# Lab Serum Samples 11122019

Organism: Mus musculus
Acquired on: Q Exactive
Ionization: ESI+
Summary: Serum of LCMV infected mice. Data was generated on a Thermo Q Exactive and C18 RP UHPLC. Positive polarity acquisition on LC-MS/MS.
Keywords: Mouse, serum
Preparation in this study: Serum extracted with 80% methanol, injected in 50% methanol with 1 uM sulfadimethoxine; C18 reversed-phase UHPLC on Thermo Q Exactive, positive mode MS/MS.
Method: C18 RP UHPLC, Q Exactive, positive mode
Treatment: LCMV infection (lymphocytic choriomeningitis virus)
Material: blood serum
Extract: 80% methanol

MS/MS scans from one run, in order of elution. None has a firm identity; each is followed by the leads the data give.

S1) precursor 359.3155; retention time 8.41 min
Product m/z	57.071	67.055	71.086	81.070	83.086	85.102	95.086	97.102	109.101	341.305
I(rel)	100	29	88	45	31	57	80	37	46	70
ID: Likely the lipid MG 18:0 (C21H42O4, [M+H]+).
Peaks: 57.071 = C4H9+; 67.055 = C5H7+; 71.086 = C5H11+; 81.070 = C6H9+; 83.086 = C6H11+; 85.102 = C6H13+; 95.086 = C7H11+; 97.102 = C7H13+; 109.101 = C8H13+; 341.305 = C21H41O3+ loss of H2O

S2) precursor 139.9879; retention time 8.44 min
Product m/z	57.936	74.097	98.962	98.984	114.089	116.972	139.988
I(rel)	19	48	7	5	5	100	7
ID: Likely inorganic or metal-containing ion.

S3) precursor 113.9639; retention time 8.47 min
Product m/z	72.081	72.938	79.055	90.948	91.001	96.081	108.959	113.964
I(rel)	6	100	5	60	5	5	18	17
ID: Likely iron adduct ion: FeC2H4NO+.

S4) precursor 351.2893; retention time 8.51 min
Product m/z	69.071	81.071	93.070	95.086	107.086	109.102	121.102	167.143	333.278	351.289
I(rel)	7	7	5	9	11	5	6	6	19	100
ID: Composition C22H39O3+; not identified further.
Peaks: 69.071 = C5H9+; 81.071 = C6H9+; 93.070 = C7H9+; 95.086 = C7H11+; 107.086 = C8H11+; 109.102 = C8H13+; 121.102 = C9H13+; 167.143 = C11H19O+; 351.289 = precursor

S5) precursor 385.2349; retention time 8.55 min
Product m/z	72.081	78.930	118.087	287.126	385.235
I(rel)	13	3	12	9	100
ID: Best ion formula, uncertain: C22H34NaO4+. A better scan would help confirm this.

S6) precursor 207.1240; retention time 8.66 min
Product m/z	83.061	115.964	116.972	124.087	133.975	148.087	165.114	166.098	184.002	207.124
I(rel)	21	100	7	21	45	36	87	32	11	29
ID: Composition C10H15N4O+; not identified further.
Peaks: 83.061 = C4H7N2+; 124.087 = C6H10N3+ loss of C4H5NO; 148.087 = C8H10N3+ loss of C2H5NO; 165.114 = C8H13N4+ loss of C2H2O; 166.098 = C8H12N3O+ loss of C2H3N; 207.124 = precursor

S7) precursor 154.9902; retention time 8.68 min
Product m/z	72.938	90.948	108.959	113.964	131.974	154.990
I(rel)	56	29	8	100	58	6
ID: Likely inorganic or metal-containing ion.

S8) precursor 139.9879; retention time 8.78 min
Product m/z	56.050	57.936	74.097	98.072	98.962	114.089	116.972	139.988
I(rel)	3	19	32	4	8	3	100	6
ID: Likely inorganic or metal-containing ion. A better scan would help confirm this.

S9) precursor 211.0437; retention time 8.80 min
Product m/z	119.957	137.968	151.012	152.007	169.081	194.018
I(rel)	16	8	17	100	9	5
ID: Ranked ion formulas (unconfirmed): C5H8N4NaO4+ (46% of fragment height). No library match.

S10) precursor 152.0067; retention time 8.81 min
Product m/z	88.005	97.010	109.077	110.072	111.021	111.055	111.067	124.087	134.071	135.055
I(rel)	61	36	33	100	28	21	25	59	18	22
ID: Best ion formula, uncertain: C3H3N3NaO3+. This ion alone may not settle the call.

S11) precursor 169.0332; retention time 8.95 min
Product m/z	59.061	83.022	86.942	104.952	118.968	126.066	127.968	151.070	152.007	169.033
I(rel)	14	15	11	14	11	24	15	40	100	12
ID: [M+Na]+ of C3H6N4O3, probably Triuret, NC(=O)NC(=O)NC(N)=O.

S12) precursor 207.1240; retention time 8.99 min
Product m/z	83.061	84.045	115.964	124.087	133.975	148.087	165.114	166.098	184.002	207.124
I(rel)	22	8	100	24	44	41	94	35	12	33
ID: Composition C10H15N4O+; not identified further.
Peaks: 83.061 = C4H7N2+; 84.045 = C4H6NO+; 124.087 = C6H10N3+ loss of C4H5NO; 148.087 = C8H10N3+ loss of C2H5NO; 165.114 = C8H13N4+ loss of C2H2O; 166.098 = C8H12N3O+ loss of C2H3N; 207.124 = precursor

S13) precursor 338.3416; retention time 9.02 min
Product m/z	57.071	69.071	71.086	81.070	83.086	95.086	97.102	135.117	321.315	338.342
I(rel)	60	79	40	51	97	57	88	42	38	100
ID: Likely formula C22H43NO ([M+H]+, ion C22H44NO+). Class: Fatty Acyls.
Peaks: 57.071 = C4H9+; 69.071 = C5H9+; 71.086 = C5H11+; 81.070 = C6H9+; 83.086 = C6H11+; 95.086 = C7H11+; 97.102 = C7H13+; 135.117 = C10H15+; 321.315 = C22H41O+ loss of NH3; 338.342 = precursor

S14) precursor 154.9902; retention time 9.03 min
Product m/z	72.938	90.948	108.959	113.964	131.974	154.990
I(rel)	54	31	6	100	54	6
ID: Likely inorganic or metal-containing ion.

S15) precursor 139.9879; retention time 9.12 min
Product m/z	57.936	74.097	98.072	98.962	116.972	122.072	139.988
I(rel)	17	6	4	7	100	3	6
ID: Likely nickel adduct ion: NiC4H6N2+.

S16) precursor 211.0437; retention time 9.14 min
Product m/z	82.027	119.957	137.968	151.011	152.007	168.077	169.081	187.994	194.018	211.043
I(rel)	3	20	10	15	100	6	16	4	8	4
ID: Ranked ion formulas (unconfirmed): C5H8N4NaO4+ (46% of fragment height). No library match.

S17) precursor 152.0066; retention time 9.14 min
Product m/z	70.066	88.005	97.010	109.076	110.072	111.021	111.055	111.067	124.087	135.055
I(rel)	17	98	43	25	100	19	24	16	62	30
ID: Best ion formula, uncertain: C3H3N3NaO3+. This ion alone may not settle the call. Much of the strong signal is not assigned to this ion.

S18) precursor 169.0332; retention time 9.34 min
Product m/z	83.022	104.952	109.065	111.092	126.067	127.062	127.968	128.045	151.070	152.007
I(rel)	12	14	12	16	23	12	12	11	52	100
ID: [M+Na]+ of C3H6N4O3, probably Triuret, NC(=O)NC(=O)NC(N)=O. Much of the strong signal is not assigned to this ion.

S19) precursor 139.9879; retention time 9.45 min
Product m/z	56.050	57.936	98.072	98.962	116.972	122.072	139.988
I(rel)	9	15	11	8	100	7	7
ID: Likely nickel adduct ion: NiC4H6N2+.

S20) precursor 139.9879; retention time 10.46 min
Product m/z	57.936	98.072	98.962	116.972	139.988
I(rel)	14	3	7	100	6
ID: Likely nickel adduct ion: NiC4H6N2+.

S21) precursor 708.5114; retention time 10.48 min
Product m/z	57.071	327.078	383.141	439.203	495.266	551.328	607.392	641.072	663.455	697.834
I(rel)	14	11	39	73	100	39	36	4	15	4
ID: Mass differences fit C2H7N to 663.455. Ranked ion formulas (unconfirmed): C44H71NO4P+ (71% of fragment height). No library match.

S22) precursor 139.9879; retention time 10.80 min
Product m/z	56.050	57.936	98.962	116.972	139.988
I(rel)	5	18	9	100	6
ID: Likely nickel adduct ion: NiC4H6N2+.

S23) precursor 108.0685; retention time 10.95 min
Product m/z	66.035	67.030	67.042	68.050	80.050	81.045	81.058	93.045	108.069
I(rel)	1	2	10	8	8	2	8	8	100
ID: Mass differences fit HCN to 81.058. Small ions: 81.045 C4H5N2+. Formula: undetermined. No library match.

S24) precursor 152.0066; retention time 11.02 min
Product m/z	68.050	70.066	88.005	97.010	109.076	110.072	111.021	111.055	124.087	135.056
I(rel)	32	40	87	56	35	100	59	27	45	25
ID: Formula: undetermined. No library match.

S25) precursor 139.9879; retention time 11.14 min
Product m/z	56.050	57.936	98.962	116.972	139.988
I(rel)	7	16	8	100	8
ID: Likely nickel adduct ion: NiC4H6N2+.

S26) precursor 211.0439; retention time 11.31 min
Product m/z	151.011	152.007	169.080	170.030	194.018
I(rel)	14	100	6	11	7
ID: Ranked ion formulas (unconfirmed): C5H8N4NaO4+ (72% of fragment height). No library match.

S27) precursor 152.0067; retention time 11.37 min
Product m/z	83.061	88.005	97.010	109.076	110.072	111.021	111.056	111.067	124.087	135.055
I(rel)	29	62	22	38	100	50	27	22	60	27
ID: Best ion formula, uncertain: C3H3N3NaO3+. This ion alone may not settle the call. Much of the strong signal is not assigned to this ion.

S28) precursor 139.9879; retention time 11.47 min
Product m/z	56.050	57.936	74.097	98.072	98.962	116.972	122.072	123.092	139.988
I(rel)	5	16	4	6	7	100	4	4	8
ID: Likely nickel adduct ion: NiC4H6N2+.

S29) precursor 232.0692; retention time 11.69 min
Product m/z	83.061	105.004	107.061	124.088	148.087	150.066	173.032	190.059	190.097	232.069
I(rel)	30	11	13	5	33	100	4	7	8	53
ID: Small ions: 148.087 C8H10N3+, 107.061 C6H7N2+. Ranked ion formulas (unconfirmed): C9H11N3NaO3+ (56% of fragment height). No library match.

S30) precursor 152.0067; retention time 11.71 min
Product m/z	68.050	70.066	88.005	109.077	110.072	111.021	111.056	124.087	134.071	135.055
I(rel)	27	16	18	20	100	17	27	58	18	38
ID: Best ion formula, uncertain: C3H3N3NaO3+. May be an in-source fragment.

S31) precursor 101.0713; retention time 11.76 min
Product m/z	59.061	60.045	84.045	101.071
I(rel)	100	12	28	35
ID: Best ion formula, uncertain: C4H9N2O+.
Peaks: 59.061 = C2H7N2+ loss of C2H2O; 60.045 = C2H6NO+ loss of C2H3N; 84.045 = C4H6NO+ loss of NH3; 101.071 = precursor

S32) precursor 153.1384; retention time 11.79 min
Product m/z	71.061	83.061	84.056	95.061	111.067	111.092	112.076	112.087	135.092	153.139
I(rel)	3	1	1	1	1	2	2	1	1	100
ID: Best ion formula, uncertain: C9H17N2+.
Peaks: 71.061 = C3H7N2+ loss of C6H10; 83.061 = C4H7N2+ loss of C5H10; 95.061 = C5H7N2+ loss of C4H10; 111.092 = C6H11N2+ loss of C3H6; 153.139 = precursor

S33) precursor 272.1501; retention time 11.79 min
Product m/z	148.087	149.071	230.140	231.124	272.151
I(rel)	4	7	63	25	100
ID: Best ion formula, uncertain: C14H18N5O+. This ion alone may not settle the call.
Peaks: 148.087 = C8H10N3+; 149.071 = C8H9N2O+; 230.140 = C12H16N5+ loss of C2H2O; 231.124 = C12H15N4O+ loss of C2H3N; 272.151 = precursor

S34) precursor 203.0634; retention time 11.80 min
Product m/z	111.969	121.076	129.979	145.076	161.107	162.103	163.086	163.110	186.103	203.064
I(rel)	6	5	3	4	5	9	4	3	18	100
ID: Small ions: 145.076 C9H9N2+. Formula: undetermined. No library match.
